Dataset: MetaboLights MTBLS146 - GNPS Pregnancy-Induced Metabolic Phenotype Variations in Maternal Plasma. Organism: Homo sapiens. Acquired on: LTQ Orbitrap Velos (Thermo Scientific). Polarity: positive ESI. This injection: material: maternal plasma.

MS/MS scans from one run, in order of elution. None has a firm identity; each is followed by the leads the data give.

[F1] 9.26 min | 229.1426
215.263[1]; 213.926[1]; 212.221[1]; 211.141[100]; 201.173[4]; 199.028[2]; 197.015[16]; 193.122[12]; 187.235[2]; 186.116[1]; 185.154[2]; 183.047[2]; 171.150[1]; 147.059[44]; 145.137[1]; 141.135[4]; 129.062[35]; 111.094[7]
Neutral losses: 2 H2O to 193.122. Tentative composition C12H21O4+. A better scan would help confirm this. Much of the strong signal is not assigned to this ion.

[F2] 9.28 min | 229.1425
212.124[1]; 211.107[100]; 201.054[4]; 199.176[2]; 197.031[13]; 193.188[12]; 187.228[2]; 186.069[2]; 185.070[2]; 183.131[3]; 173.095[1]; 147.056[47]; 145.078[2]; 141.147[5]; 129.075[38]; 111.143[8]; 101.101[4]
The ion is C12H21O4+. A better scan would help confirm this. Much of the strong signal is not assigned to this ion.

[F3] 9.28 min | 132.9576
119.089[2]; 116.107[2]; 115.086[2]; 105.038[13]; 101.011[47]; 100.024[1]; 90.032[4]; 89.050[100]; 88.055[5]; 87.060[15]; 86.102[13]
Likely inorganic or metal-containing ion. A better scan would help confirm this.

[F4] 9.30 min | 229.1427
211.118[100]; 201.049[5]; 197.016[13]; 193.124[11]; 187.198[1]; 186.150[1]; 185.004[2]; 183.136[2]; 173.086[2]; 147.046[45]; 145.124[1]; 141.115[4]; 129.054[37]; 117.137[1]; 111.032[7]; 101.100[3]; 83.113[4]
Tentative composition C12H21O4+. A better scan would help confirm this. Much of the strong signal is not assigned to this ion.

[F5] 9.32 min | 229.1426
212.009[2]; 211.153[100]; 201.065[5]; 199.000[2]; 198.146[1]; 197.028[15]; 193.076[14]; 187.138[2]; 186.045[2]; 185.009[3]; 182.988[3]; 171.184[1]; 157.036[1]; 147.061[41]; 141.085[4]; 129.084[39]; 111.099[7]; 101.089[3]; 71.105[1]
Tentative composition C12H21O4+. A better scan would help confirm this. Much of the strong signal is not assigned to this ion.

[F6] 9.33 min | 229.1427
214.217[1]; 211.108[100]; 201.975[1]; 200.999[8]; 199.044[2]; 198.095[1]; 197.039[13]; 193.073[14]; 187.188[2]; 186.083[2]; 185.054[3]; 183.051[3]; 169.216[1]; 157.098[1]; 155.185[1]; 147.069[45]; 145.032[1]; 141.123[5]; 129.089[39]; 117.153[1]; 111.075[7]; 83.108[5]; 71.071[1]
Tentative composition C12H21O4+. A better scan would help confirm this. Much of the strong signal is not assigned to this ion.

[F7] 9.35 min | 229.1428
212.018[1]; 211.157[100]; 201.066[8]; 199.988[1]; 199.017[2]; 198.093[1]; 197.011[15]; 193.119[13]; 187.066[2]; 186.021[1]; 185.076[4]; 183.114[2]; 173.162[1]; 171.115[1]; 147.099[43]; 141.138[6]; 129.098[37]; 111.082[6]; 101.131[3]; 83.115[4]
Tentative composition C12H21O4+. A better scan would help confirm this. Much of the strong signal is not assigned to this ion.

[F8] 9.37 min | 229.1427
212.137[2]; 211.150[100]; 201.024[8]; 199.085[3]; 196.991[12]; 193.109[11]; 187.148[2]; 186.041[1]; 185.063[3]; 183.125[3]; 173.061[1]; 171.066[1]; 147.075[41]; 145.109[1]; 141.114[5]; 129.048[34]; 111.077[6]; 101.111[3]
Tentative composition C12H21O4+. A better scan would help confirm this. Much of the strong signal is not assigned to this ion.

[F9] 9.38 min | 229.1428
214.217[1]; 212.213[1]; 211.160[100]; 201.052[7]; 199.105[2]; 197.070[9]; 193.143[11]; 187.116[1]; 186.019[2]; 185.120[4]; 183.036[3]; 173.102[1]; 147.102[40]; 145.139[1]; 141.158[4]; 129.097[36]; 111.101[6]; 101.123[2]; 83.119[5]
Tentative composition C12H21O4+. A better scan would help confirm this. Much of the strong signal is not assigned to this ion.

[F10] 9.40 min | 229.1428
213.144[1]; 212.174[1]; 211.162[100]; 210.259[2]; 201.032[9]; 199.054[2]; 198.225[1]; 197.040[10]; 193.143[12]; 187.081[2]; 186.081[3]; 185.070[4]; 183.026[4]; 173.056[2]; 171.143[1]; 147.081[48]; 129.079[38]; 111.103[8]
Tentative composition C12H21O4+. A better scan would help confirm this. Much of the strong signal is not assigned to this ion.

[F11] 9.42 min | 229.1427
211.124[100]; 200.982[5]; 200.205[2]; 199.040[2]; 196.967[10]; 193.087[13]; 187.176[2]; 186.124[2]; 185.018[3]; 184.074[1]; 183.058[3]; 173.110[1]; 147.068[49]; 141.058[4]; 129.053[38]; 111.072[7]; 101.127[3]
Tentative composition C12H21O4+. A better scan would help confirm this. Much of the strong signal is not assigned to this ion.

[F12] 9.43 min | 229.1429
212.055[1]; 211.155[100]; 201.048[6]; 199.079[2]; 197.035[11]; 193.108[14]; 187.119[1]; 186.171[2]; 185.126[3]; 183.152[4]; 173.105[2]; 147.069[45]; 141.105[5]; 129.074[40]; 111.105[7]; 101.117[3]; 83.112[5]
Tentative composition C12H21O4+. A better scan would help confirm this. Much of the strong signal is not assigned to this ion.

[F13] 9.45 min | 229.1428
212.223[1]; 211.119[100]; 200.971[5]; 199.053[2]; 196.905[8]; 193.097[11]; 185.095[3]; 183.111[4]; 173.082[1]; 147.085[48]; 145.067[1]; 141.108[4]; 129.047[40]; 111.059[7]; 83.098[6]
Tentative composition C12H21O4+. A better scan would help confirm this. Much of the strong signal is not assigned to this ion.

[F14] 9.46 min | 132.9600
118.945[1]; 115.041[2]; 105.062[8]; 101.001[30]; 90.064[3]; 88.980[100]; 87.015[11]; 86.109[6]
Likely inorganic or metal-containing ion. A better scan would help confirm this.

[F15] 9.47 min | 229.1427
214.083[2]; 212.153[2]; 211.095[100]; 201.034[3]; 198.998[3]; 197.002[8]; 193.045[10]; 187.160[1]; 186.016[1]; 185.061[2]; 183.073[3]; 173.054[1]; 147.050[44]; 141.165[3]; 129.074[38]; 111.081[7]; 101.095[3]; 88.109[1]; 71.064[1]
Tentative composition C12H21O4+. A better scan would help confirm this. Much of the strong signal is not assigned to this ion.

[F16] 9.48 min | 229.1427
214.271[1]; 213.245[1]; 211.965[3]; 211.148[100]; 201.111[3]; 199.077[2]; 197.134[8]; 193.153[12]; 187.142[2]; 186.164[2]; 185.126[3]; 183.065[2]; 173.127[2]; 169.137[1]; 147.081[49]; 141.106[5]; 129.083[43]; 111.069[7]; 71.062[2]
Tentative composition C12H21O4+. A better scan would help confirm this. Much of the strong signal is not assigned to this ion.
